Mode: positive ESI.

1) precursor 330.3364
strong (>30%): 330.337 [C20H44NO2+ precursor]
medium (5-30%): 88.076 106.086 165.114 171.014 207.124 312.326 [C20H42NO+ (H2O lost)]
weak (<5%): 70.066 71.086 [C5H11+] 206.240 239.114
What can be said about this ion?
The ion is C20H44NO2+. Retention time: 2.6 min.

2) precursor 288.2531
strong (>30%): 83.086 [C6H11+] 88.076 [C4H10NO+] 116.071 [C5H10NO2+ (C11H24O lost)] 118.123 [C6H16NO+ (C10H18O2 lost)] 288.253 [C16H34NO3+ precursor]
medium (5-30%): 55.055 [C4H7+] 57.071 [C4H9+] 73.029 [C3H5O2+] 86.060 [C4H8NO+] 90.977 102.055 [C4H8NO2+ (C12H26O lost)] 106.086 [C4H12NO2+ (C12H22O lost)] 111.984 124.087 227.202 247.131 258.183 270.242
Best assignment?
Likely formula C16H33NO3 ([M+H]+, ion C16H34NO3+). Retention time: 10.3 min.

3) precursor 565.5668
strong (>30%): 282.278 310.310 [C20H40NO+]
medium (5-30%): 100.962 281.296 [C18H37N2+] 283.283 299.306 [C18H39N2O+] 309.326 [C20H41N2+] 327.337 [C20H43N2O+] 364.112 401.286 565.561 [C36H73N2O2+ precursor]
Identity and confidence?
Likely formula C36H72N2O2 ([M+H]+, ion C36H73N2O2+). Class: Fatty Acyls. Retention time: 3.8 min.
Candidates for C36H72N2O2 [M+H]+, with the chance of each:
  N-[2-(hexadecanoylamino)ethyl]octadecanamide, CCCCCCCCCCCCCCCCCC(=O)NCCNC(=O)CCCCCCCCCCCCCCC (0.58)
  something else (0.42)

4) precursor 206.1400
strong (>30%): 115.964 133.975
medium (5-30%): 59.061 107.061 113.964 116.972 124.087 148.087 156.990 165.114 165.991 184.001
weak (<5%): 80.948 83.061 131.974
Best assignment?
Tentative composition C10H16N5+. This ion alone may not settle the call. Some main peaks are unassigned, so the spectrum may be mixed. Retention time: 14.1 min.

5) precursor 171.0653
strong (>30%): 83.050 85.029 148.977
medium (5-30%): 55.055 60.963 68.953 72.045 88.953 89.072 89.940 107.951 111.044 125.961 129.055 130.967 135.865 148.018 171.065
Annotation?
Tentative composition C8H11O4+. Some main peaks are unassigned, so the spectrum may be mixed. Retention time: 9.9 min.

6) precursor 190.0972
strong (>30%): 107.061 [C6H7N2+ (C4H5NO lost)] 148.087 [C8H10N3+ (C2H2O lost)] 190.097 [C10H12N3O+ precursor]
medium (5-30%): 172.087 [C10H10N3+ (H2O lost)]
What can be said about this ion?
Likely formula C10H11N3O ([M+H]+, ion C10H12N3O+). Retention time: 5.8 min.

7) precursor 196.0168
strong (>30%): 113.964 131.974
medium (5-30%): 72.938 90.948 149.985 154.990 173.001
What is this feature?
Likely inorganic or metal-containing ion. Retention time: 14.3 min.

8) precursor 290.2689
strong (>30%): 290.269 [C16H36NO3+ precursor]
medium (5-30%): 106.087 [C4H12NO2+ (C12H24O lost)] 272.259 [C16H34NO2+ (H2O lost)]
Which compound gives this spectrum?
Likely formula C16H35NO3 ([M+H]+, ion C16H36NO3+). This scan alone may not settle the call. Retention time: 10.1 min.
Candidates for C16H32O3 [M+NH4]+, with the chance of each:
  16-hydroxypalmitic acid, O=C(O)CCCCCCCCCCCCCCCO (0.15)
  something else (0.85)

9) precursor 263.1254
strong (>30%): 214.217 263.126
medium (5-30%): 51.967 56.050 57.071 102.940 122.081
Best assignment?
Unknown. Retention time: 10.2 min.

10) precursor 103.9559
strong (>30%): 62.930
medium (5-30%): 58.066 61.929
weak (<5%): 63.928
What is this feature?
Likely inorganic or metal-containing ion. Retention time: 6.1 min.

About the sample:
Organism listed for the study: Rattus norvegicus
MS platform: Q Exactive
Study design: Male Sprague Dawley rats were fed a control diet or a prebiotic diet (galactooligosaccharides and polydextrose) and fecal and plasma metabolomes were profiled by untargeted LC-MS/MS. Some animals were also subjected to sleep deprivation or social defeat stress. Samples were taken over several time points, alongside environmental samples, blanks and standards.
This injection: method: wash method
Data set: ONR Primary - Stool and Plasma
MassIVE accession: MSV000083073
